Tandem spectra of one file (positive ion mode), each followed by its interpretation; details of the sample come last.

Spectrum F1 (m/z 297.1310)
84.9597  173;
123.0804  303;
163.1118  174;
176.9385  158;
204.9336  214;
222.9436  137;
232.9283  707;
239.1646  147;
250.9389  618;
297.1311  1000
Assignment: The ion is C13H22NaO6+. This ion alone may not settle the call. Some main peaks are unassigned, so the spectrum may be mixed. It comes off at 552 s.

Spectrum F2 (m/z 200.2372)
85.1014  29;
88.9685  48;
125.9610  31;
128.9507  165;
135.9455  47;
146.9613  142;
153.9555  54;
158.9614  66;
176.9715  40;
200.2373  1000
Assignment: Tentative composition C13H30N+. This spectrum alone may not be enough to confirm it. It comes off at 555 s.

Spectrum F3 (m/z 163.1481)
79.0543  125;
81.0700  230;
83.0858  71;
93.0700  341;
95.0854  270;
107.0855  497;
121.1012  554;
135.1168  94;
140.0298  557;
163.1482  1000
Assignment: The ion is C12H19+. Confidence 1.00. It comes off at 549 s.
Fragment ions: 79.0543 C6H7+ loss of C6H12; 81.0700 C6H9+ loss of C6H10; 83.0858 C6H11+ loss of C6H8; 93.0700 C7H9+ loss of C5H10; 95.0854 C7H11+ loss of C5H8; 107.0855 C8H11+ loss of C4H8; 121.1012 C9H13+ loss of C3H6; 135.1168 C10H15+ loss of C2H4; 163.1482 C12H19+ (precursor)

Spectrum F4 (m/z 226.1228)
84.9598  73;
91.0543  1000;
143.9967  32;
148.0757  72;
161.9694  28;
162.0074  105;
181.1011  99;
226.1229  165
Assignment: Tentative composition C15H16NO+. Confidence 0.82. It comes off at 543 s.
Fragment ions: 91.0543 C7H7+ loss of C8H9NO; 148.0757 C9H10NO+ loss of C6H6; 181.1011 C14H13+ loss of CH3NO; 226.1229 C15H16NO+ (precursor)

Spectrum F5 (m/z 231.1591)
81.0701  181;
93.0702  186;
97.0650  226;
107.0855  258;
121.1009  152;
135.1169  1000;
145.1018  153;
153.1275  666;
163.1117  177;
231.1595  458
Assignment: Tentatively 11-methoxy-11-oxoundecanoic acid, COC(=O)CCCCCCCCCC(=O)O or a related isomer (C12H22O4, [M+H]+). Confidence 0.51. It comes off at 538 s.
Fragment ions: 81.0701 C6H9+ loss of C6H14O4; 93.0702 C7H9+ loss of C5H14O4; 97.0650 C6H9O+ loss of C6H14O3; 107.0855 C8H11+ loss of C4H12O4; 121.1009 C9H13+ loss of C3H10O4; 135.1169 C10H15+ loss of C2H8O4; 145.1018 C11H13+ loss of CH10O4; 153.1275 C10H17O+ loss of C2H6O3; 163.1117 C11H15O+ loss of CH8O3; 231.1595 C12H23O4+ (precursor)
Possible structures for C12H22O4 [M+H]+ (probability): 11-methoxy-11-oxoundecanoic acid, COC(=O)CCCCCCCCCC(=O)O: 11%; Dodecanedioic acid, O=C(O)CCCCCCCCCCC(=O)O: 11%; something else: 78%

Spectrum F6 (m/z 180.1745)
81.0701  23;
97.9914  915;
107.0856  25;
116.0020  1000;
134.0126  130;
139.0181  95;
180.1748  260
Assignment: The ion is C12H22N+. This scan alone may not settle the call. Some main peaks are unassigned, so the spectrum may be mixed. It comes off at 550 s.

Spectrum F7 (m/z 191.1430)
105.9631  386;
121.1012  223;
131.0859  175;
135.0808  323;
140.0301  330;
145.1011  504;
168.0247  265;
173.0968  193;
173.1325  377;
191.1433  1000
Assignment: Tentative composition C13H19O+. Confidence 0.78. It comes off at 520 s.
Fragment ions: 121.1012 C9H13+ loss of C4H6O; 131.0859 C10H11+ loss of C3H8O; 135.0808 C9H11O+ loss of C4H8; 145.1011 C11H13+ loss of C2H6O; 173.1325 C13H17+ loss of H2O; 191.1433 C13H19O+ (precursor)

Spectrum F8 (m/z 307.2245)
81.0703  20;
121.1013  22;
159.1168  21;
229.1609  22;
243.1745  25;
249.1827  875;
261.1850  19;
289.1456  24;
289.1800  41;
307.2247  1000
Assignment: C17H32NaO3+; most likely C17H32O3 as [M+Na]+. No structure assigned. Confidence 0.71. It comes off at 577 s.
Fragment ions: 249.1827 C14H26NaO2+ loss of C3H6O; 307.2247 C17H32NaO3+ (precursor)

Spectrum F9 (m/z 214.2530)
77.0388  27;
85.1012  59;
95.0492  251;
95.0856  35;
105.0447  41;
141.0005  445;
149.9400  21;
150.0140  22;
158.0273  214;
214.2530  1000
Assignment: Tentative composition C14H32N+. It comes off at 521 s.

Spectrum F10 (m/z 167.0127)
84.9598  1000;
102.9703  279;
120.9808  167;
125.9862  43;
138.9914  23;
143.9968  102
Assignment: Reads as inorganic or metal-containing ion. Confidence 0.80. It comes off at 551 s.

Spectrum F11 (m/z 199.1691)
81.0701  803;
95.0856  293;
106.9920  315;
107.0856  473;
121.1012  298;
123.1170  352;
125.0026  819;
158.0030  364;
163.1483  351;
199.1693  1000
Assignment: C12H23O2+; most likely C12H22O2 as [M+H]+. No structure assigned. Confidence 0.80. It comes off at 523 s.
Fragment ions: 81.0701 C6H9+ loss of C6H14O2; 95.0856 C7H11+ loss of C5H12O2; 107.0856 C8H11+ loss of C4H12O2; 121.1012 C9H13+ loss of C3H10O2; 123.1170 C9H15+ loss of C3H8O2; 163.1483 C12H19+ loss of 2 H2O; 199.1693 C12H23O2+ (precursor)

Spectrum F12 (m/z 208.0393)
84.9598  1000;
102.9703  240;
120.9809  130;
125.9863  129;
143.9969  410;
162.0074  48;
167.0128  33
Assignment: Probably not a sample metabolite as such: calcium adduct ion, CaC7H10N3O2+. Confidence 0.80. It comes off at 549 s.

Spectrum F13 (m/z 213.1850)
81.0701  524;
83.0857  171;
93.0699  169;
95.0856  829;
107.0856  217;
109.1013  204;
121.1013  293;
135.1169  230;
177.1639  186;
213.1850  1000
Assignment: C13H25O2+; most likely C13H24O2 as [M+H]+. No structure assigned. Confidence 0.89. It comes off at 573 s.
Fragment ions: 81.0701 C6H9+ loss of C7H16O2; 83.0857 C6H11+ loss of C7H14O2; 93.0699 C7H9+ loss of C6H16O2; 95.0856 C7H11+ loss of C6H14O2; 107.0856 C8H11+ loss of C5H14O2; 109.1013 C8H13+ loss of C5H12O2; 135.1169 C10H15+ loss of C3H10O2; 177.1639 C13H21+ loss of 2 H2O; 213.1850 C13H25O2+ (precursor)

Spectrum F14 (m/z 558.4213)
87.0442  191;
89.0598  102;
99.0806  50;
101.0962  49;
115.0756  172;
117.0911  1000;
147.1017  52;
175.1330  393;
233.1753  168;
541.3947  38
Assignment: [M+NH4]+ of C27H56O10; best candidate, uncertain: PPG (9), CC(O)COC(C)COC(C)COC(C)COC(C)COC(C)COC(C)COC(C)COC(C)CO. Confidence 0.66. It comes off at 514 s.
Fragment ions: 87.0442 C4H7O2+; 89.0598 C4H9O2+; 99.0806 C6H11O+; 101.0962 C6H13O+; 115.0756 C6H11O2+; 117.0911 C6H13O2+; 147.1017 C7H15O3+; 175.1330 C9H19O3+; 233.1753 C12H25O4+
Possible structures for C27H56O10 [M+NH4]+ (probability): PPG (9), CC(O)COC(C)COC(C)COC(C)COC(C)COC(C)COC(C)COC(C)COC(C)CO: 66%; something else: 34%

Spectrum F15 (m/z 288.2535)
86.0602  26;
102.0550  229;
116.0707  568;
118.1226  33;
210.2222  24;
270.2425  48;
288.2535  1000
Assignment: Tentatively 2-(dodecylamino)-3-hydroxybutanoic acid, CCCCCCCCCCCCNC(C(=O)O)C(C)O or a related isomer (C16H33NO3, [M+H]+). Confidence 0.59. It comes off at 541 s.
Fragment ions: 86.0602 C4H8NO+; 102.0550 C4H8NO2+ loss of C12H26O; 116.0707 C5H10NO2+ loss of C11H24O; 118.1226 C6H16NO+ loss of C10H18O2; 210.2222 C14H28N+ loss of C2H6O3; 270.2425 C16H32NO2+ loss of H2O; 288.2535 C16H34NO3+ (precursor)
Possible structures for C16H33NO3 [M+H]+ (probability): 2-(dodecylamino)-3-hydroxybutanoic acid, CCCCCCCCCCCCNC(C(=O)O)C(C)O: 59%; something else: 41%

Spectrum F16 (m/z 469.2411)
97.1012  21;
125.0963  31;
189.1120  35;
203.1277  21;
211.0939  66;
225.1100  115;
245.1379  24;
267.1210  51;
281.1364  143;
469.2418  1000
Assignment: Tentative composition C22H38NaO9+. It comes off at 554 s.
Fragment ions: 97.1012 C7H13+; 125.0963 C8H13O+; 189.1120 C9H17O4+; 203.1277 C10H19O4+; 211.0939 C9H16NaO4+; 225.1100 C10H18NaO4+; 245.1379 C12H21O5+; 267.1210 C12H20NaO5+; 281.1364 C13H22NaO5+ loss of C9H16O4; 469.2418 C22H38NaO9+ (precursor)

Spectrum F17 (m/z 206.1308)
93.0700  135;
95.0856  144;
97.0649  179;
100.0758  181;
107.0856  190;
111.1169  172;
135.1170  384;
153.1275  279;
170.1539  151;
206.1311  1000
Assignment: Tentative composition C10H21ClNO+. Confidence 0.80. It comes off at 516 s.
Fragment ions: 93.0700 C7H9+ loss of C3H12ClNO; 95.0856 C7H11+ loss of C3H10ClNO; 97.0649 C6H9O+ loss of C4H12ClN; 100.0758 C5H10NO+ loss of C5H11Cl; 107.0856 C8H11+ loss of C2H10ClNO; 111.1169 C8H15+ loss of C2H6ClNO; 170.1539 C10H20NO+ loss of HCl; 206.1311 C10H21ClNO+ (precursor)

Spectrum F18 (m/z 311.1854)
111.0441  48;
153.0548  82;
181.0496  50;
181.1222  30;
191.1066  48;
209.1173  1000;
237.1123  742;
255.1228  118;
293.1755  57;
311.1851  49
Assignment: C17H27O5+; most likely C17H26O5 as [M+H]+. No structure assigned. Confidence 0.83. It comes off at 556 s.
Fragment ions: 111.0441 C6H7O2+; 153.0548 C8H9O3+ loss of C9H18O2; 181.0496 C9H9O4+ loss of C8H18O; 191.1066 C12H15O2+ loss of C5H12O3; 209.1173 C12H17O3+ loss of C5H10O2; 237.1123 C13H17O4+ loss of C4H10O; 255.1228 C13H19O5+ loss of C4H8; 293.1755 C17H25O4+ loss of H2O; 311.1851 C17H27O5+ (precursor)

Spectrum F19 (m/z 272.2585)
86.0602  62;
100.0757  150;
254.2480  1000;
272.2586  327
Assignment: C16H34NO2+; most likely C16H33NO2 as [M+H]+. No structure assigned. Confidence 0.81. It comes off at 542 s.
Fragment ions: 86.0602 C4H8NO+ loss of C12H26O; 100.0757 C5H10NO+ loss of C11H24O; 254.2480 C16H32NO+ loss of H2O; 272.2586 C16H34NO2+ (precursor)
Possible structures for C16H33NO2 [M+H]+ (probability): CCCCCCCCCCCCN1CCOC(O)C1 (in silico): 11%; something else: 89%

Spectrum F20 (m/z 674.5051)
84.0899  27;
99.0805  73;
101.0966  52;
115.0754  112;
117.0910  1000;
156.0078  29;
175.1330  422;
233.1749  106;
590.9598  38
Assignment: [M+NH4]+ of C33H68O12, probably PPG (11), CC(O)COC(C)COC(C)COC(C)COC(C)COC(C)COC(C)COC(C)COC(C)COC(C)COC(C)CO. Likely class: Organooxygen compounds. Confidence 0.71. It comes off at 574 s.
Fragment ions: 99.0805 C6H11O+; 101.0966 C6H13O+; 115.0754 C6H11O2+; 117.0910 C6H13O2+; 175.1330 C9H19O3+; 233.1749 C12H25O4+
Possible structures for C33H68O12 [M+NH4]+ (probability): PPG (11), CC(O)COC(C)COC(C)COC(C)COC(C)COC(C)COC(C)COC(C)COC(C)COC(C)COC(C)CO: 71%; something else: 29%

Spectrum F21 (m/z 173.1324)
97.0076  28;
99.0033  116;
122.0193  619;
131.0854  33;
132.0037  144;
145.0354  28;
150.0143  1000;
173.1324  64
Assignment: The ion is C13H17+. This scan alone may not settle the call. Some main peaks are unassigned, so the spectrum may be mixed. It comes off at 550 s.

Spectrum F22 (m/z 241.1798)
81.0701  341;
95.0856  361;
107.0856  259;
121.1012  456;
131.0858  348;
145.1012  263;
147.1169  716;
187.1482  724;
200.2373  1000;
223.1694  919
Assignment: The ion is C14H25O3+. Confidence 0.98. It comes off at 549 s.
Fragment ions: 81.0701 C6H9+ loss of C8H16O3; 95.0856 C7H11+ loss of C7H14O3; 107.0856 C8H11+ loss of C6H14O3; 121.1012 C9H13+ loss of C5H12O3; 131.0858 C10H11+ loss of C4H14O3; 145.1012 C11H13+ loss of C3H12O3; 147.1169 C11H15+ loss of C3H10O3; 187.1482 C14H19+ loss of 3 H2O; 223.1694 C14H23O2+ loss of H2O

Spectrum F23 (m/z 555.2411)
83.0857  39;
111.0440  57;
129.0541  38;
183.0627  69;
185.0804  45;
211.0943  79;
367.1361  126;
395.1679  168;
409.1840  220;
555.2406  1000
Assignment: Tentative composition C25H40NaO12+. Confidence 0.51. It comes off at 573 s.
Fragment ions: 83.0857 C6H11+; 111.0440 C6H7O2+; 129.0541 C6H9O3+; 183.0627 C7H12NaO4+; 185.0804 C9H13O4+; 211.0943 C9H16NaO4+; 367.1361 C16H24NaO8+ loss of C9H16O4; 395.1679 C18H28NaO8+ loss of C7H12O4; 409.1840 C19H30NaO8+ loss of C6H10O4; 555.2406 C25H40NaO12+ (precursor)

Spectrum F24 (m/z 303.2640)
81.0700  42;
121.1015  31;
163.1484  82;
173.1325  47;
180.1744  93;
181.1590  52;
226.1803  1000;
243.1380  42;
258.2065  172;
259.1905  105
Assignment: Tentative composition C16H35N2O3+. Confidence 0.60. It comes off at 550 s.
Fragment ions: 81.0700 C6H9+; 163.1484 C12H19+ loss of C4H16N2O3; 226.1803 C13H24NO2+ loss of C3H11NO; 258.2065 C14H28NO3+ loss of C2H7N

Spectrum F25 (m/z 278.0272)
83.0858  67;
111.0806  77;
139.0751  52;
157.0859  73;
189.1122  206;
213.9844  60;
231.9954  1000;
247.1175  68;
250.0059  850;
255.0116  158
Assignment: Reads as metal adduct ion. Confidence 0.59. It comes off at 506 s.

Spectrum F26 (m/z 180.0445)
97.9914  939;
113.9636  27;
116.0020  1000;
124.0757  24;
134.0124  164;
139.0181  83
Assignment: Probably not a sample metabolite as such: calcium adduct ion, CaC6H10N3O+. Confidence 0.79. It comes off at 521 s.

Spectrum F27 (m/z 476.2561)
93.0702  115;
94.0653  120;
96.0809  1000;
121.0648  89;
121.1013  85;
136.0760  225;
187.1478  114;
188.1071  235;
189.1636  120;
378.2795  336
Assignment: Losses from the precursor: H3PO4 to 378.2795. Low-mass fragments fit 136.0760 C8H10NO+, 121.1013 C9H13+, 121.0648 C8H9O+, 96.0809 C6H10N+, 94.0653 C6H8N+, 93.0702 C7H9+. Formula candidates: C26H39NO5P+, score 0.33. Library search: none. It comes off at 571 s.

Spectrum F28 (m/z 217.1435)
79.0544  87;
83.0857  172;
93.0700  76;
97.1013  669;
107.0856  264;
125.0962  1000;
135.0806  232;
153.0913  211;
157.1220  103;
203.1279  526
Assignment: [M+H]+ of C11H20O4, probably Dimethyl azelate, COC(=O)CCCCCCCC(=O)OC. Likely class: Fatty Acyls. Confidence 0.71. It comes off at 558 s.
Fragment ions: 79.0544 C6H7+ loss of C5H14O4; 83.0857 C6H11+ loss of C5H10O4; 93.0700 C7H9+ loss of C4H12O4; 97.1013 C7H13+ loss of C4H8O4; 107.0856 C8H11+ loss of C3H10O4; 125.0962 C8H13O+ loss of C3H8O3; 135.0806 C9H11O+ loss of C2H10O3; 153.0913 C9H13O2+ loss of C2H8O2; 157.1220 C9H17O2+ loss of C2H4O2; 203.1279 C10H19O4+ loss of CH2
Possible structures for C11H20O4 [M+H]+ (probability): Dimethyl azelate, COC(=O)CCCCCCCC(=O)OC: 71%; 10-Methoxy-10-oxodecanoic acid, COC(=O)CCCCCCCCC(=O)O: 4%; something else: 25%

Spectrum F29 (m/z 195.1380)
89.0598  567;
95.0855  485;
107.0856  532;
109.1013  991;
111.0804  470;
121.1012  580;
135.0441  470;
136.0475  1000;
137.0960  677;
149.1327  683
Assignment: C12H19O2+; most likely C12H18O2 as [M+H]+. No structure assigned. Confidence 0.80. It comes off at 509 s.
Fragment ions: 95.0855 C7H11+ loss of C5H8O2; 107.0856 C8H11+ loss of C4H8O2; 109.1013 C8H13+ loss of C4H6O2; 111.0804 C7H11O+ loss of C5H8O; 121.1012 C9H13+ loss of C3H6O2; 137.0960 C9H13O+ loss of C3H6O; 149.1327 C11H17+ loss of CH2O2

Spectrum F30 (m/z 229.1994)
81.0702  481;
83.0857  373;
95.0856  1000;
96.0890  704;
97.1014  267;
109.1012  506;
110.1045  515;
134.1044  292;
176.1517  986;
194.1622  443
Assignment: The ion is C13H26NO2+. The selected precursor is its M+1 isotope peak. It comes off at 564 s.

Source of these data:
Source given for the study: environmental samples
Acquired on: Q Exactive
Preparation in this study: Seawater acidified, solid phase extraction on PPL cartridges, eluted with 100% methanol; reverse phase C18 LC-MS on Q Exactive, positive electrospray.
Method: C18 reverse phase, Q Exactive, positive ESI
Extract: solid phase extraction (PPL), methanol
Material: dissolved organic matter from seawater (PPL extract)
Dataset: Lab ETNP 2017 and 2018
Keywords: DOM, marine metabolomes
